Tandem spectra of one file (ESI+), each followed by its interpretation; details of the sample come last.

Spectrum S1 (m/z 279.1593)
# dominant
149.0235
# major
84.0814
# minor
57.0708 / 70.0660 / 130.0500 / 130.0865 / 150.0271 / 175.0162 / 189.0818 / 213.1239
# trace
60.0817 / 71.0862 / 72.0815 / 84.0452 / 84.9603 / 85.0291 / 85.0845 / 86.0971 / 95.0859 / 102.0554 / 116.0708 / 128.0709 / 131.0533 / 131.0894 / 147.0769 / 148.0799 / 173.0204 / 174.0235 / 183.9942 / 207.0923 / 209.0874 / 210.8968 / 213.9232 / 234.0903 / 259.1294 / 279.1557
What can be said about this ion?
Small ions: 130.0865 C6H12NO2+, 84.0814 C5H10N+. Often a marker: 84.0814 (lysine or pipecolate immonium); isomers are possible. No confident formula. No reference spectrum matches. Retention time: 750 s.

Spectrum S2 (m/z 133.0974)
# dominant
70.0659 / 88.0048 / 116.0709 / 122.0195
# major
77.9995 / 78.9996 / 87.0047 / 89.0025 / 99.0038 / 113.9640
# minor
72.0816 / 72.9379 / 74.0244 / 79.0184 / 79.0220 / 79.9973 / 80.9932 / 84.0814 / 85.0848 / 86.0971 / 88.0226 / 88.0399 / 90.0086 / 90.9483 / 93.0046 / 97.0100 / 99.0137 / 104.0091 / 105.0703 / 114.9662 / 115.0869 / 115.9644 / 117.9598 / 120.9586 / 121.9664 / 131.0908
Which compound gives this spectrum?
Ion C5H13N2O2+, likely [M+H]+ of C5H12N2O2; structure open. Some main peaks are unassigned, so the spectrum may be mixed. Retention time: 750 s.

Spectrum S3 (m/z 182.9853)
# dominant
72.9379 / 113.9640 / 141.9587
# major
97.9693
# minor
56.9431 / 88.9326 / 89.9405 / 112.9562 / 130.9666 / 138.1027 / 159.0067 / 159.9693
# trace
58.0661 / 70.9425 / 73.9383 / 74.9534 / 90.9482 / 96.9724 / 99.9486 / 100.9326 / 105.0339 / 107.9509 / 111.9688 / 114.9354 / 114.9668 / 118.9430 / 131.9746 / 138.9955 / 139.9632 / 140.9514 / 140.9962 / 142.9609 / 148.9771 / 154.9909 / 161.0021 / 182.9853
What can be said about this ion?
Likely inorganic or metal-containing ion. Retention time: 751 s.

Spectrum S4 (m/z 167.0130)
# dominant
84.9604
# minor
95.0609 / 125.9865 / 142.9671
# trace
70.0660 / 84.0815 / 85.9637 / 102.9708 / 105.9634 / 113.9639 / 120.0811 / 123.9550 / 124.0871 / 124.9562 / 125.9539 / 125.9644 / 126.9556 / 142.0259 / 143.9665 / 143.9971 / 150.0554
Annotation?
Likely inorganic or metal-containing ion. Retention time: 751 s.

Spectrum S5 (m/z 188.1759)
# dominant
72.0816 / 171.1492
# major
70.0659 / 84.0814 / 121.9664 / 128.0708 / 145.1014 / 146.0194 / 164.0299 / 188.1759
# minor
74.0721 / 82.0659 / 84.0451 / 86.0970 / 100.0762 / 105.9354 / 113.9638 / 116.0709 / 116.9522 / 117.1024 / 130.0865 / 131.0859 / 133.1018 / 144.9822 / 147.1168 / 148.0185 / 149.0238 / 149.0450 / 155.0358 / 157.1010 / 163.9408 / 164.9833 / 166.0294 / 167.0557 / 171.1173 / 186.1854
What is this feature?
Ion C9H22N3O+, likely [M+H]+ of C9H21N3O; structure open. Some main peaks are unassigned, so the spectrum may be mixed. Retention time: 752 s.

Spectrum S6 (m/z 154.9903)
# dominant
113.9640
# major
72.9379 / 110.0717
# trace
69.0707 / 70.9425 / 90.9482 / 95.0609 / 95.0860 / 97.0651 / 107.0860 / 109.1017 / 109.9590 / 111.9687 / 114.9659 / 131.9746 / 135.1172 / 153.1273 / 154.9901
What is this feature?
Reads as iron adduct ion (FeC4H7N2O+). Retention time: 753 s.

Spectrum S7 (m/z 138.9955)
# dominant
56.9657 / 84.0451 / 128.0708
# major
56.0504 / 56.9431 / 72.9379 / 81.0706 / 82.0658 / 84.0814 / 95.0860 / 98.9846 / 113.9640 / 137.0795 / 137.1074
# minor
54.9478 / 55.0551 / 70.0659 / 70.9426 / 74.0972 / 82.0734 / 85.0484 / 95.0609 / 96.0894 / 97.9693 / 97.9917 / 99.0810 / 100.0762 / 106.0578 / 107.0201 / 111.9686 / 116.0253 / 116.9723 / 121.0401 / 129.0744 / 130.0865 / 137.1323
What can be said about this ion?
No confident formula. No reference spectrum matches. Retention time: 753 s.

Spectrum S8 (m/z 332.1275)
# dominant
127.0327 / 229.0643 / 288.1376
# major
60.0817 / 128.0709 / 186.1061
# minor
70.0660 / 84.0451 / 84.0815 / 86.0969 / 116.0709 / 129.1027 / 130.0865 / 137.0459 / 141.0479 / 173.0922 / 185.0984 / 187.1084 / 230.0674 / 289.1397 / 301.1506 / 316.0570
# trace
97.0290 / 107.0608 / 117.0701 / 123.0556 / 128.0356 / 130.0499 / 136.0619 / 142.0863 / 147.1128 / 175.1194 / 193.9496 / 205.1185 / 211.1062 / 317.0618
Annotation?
Tentative composition C13H22N3O5S+. Retention time: 753 s.
Annotated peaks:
60.0817 C3H10N+
70.0660 C4H8N+
84.0451 C4H6NO+
84.0815 C5H10N+
86.0969 C5H12N+
116.0709 C5H10NO2+
117.0701 C9H9+
127.0327 C5H7N2S+
128.0709 C6H10NO2+
129.1027 C6H13N2O+
130.0865 C6H12NO2+
141.0479 C6H9N2S+
173.0922 C7H13N2O3+
186.1061 C8H16N3S+
229.0643 C9H13N2O3S+
288.1376 C12H22N3O3S+ loss of CO2

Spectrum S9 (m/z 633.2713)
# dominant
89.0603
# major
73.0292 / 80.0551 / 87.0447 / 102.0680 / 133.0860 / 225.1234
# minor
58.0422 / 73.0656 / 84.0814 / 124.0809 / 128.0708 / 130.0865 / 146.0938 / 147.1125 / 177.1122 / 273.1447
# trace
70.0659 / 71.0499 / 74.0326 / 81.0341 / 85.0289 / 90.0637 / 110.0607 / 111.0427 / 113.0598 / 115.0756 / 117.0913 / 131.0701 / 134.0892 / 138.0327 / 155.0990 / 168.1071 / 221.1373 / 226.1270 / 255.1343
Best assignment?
Small ions: 133.0860 C6H13O3+, 130.0865 C6H12NO2+, 128.0708 C6H10NO2+, 89.0603 C4H9O2+, 87.0447 C4H7O2+, 84.0814 C5H10N+. Often a marker: 133.0860 (polyethylene glycol unit), 89.0603 (polyethylene glycol unit); isomers are possible. No confident formula. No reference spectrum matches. Retention time: 754 s.

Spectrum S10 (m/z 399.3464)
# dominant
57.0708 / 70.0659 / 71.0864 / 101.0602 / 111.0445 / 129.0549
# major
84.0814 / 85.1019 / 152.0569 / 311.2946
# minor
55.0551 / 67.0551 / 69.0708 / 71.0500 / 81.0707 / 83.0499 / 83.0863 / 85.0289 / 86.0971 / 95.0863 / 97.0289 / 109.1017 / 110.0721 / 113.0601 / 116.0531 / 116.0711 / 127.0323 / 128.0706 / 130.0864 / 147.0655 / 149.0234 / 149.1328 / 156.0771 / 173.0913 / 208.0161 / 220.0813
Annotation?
Small ions: 156.0771 C6H10N3O2+, 149.1328 C11H17+, 149.0234 C8H5O3+, 147.0655 C6H11O4+, 130.0864 C6H12NO2+, 129.0549 C6H9O3+, 128.0706 C6H10NO2+, 116.0711 C5H10NO2+, 113.0601 C6H9O2+, 111.0445 C6H7O2+, 109.1017 C8H13+, 101.0602 C5H9O2+, 97.0289 C5H5O2+, 86.0971 C5H12N+, 85.1019 C6H13+, 85.0289 C4H5O2+, 84.0814 C5H10N+. Often a marker: 149.0234 (phthalate), 86.0971 (leucine or isoleucine immonium), 84.0814 (lysine or pipecolate immonium); isomers are possible. No confident formula. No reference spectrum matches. Retention time: 757 s.

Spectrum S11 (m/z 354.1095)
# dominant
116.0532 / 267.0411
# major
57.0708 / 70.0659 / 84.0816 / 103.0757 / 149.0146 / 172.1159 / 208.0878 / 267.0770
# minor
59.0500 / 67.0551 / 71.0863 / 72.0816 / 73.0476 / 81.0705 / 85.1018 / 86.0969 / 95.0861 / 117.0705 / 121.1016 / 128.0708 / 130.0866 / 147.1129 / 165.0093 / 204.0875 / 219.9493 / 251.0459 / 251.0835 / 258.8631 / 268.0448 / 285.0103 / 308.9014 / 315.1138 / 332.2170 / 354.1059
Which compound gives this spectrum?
Tentative composition C13H21N3NaO5S+. Another ion of the same compound would help confirm this. Retention time: 757 s.
Annotated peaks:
57.0708 C4H9+
59.0500 C3H7O+
67.0551 C5H7+
70.0659 C4H8N+
71.0863 C5H11+
72.0816 C4H10N+
81.0705 C6H9+
84.0816 C5H10N+
85.1018 C6H13+
86.0969 C5H12N+
95.0861 C7H11+
103.0757 C5H11O2+
116.0532 C5H10NS+
117.0705 C9H9+
121.1016 C9H13+
128.0708 C6H10NO2+
130.0866 C6H12NO2+
147.1129 C6H15N2O2+
149.0146 C5H6N2NaS+
165.0093 C5H6N2NaOS+
172.1159 C9H18NS+
204.0875 C8H14NO5+
208.0878 C8H15N3NaS+
251.0459 C9H12N2NaO3S+
251.0835 C10H16N2NaO2S+
267.0411 C9H12N2NaO4S+ loss of C4H9NO

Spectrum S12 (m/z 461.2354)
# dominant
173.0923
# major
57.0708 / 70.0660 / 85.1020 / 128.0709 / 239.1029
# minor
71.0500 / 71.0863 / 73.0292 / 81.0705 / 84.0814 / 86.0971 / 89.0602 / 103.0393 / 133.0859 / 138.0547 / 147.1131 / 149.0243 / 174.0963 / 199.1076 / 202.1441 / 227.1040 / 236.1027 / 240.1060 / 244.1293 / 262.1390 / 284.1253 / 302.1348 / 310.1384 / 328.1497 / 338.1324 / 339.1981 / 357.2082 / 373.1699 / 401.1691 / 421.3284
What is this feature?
Small ions: 173.0923 C7H13N2O3+, 147.1131 C6H15N2O2+, 133.0859 C6H13O3+, 128.0709 C6H10NO2+, 103.0393 C4H7O3+, 89.0602 C4H9O2+, 86.0971 C5H12N+, 84.0814 C5H10N+, 81.0705 C6H9+. No confident formula. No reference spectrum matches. Retention time: 757 s.

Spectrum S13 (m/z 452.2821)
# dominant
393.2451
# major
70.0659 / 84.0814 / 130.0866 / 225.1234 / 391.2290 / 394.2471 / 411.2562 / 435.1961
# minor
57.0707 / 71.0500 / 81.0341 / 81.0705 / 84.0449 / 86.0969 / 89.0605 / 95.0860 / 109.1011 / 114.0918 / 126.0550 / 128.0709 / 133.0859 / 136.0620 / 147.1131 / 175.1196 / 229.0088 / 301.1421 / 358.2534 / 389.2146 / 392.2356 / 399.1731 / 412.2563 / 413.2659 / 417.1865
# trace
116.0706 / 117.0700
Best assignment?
Small ions: 147.1131 C6H15N2O2+, 136.0620 C5H6N5+, 133.0859 C6H13O3+, 130.0866 C6H12NO2+, 128.0709 C6H10NO2+, 126.0550 C6H8NO2+, 114.0918 C6H12NO+, 109.1011 C8H13+, 95.0860 C7H11+, 86.0969 C5H12N+, 84.0814 C5H10N+, 84.0449 C4H6NO+, 81.0705 C6H9+, 81.0341 C5H5O+. Often a marker: 84.0814 (lysine or pipecolate immonium); isomers are possible. No confident formula. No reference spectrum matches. Retention time: 759 s.

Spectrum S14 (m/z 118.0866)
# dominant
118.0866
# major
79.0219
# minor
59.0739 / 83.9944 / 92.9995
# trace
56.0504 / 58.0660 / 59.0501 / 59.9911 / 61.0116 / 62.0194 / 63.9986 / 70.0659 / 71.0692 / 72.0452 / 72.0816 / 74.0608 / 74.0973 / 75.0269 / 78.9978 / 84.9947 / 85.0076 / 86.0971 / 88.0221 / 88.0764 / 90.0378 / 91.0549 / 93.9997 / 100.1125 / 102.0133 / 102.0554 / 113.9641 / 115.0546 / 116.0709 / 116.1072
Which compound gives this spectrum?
Tentative composition C5H12NO2+. Retention time: 759 s.

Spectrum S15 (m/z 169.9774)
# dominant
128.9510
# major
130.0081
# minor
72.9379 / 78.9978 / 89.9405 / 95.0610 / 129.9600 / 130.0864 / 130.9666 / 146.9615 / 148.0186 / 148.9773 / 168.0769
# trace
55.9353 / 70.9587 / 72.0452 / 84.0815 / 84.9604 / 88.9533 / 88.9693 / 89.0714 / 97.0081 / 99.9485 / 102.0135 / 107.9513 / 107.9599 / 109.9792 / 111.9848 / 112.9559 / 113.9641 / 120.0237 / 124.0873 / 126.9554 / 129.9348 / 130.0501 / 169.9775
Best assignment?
Likely inorganic or metal-containing ion. Retention time: 760 s.

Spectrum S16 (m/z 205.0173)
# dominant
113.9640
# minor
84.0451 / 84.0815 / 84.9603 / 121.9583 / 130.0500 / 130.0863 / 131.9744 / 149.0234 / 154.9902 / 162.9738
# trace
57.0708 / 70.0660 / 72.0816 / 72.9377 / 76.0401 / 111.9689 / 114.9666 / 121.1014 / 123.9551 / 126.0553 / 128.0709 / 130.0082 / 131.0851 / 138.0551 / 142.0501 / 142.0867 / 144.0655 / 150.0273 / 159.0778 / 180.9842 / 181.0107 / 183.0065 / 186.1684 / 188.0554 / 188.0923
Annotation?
No confident formula. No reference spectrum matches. Retention time: 761 s.

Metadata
Sample origin: Streptomyces nojiriensis
Acquired on: Q Exactive HF
Genotype: wild type
Material: culture extract
Genome: CP071139
Strain: JCM 3382
Project: LC-MS/MS analaysis of Streptomyces nojiriensis JCM 3382 for secondary metabolite screening
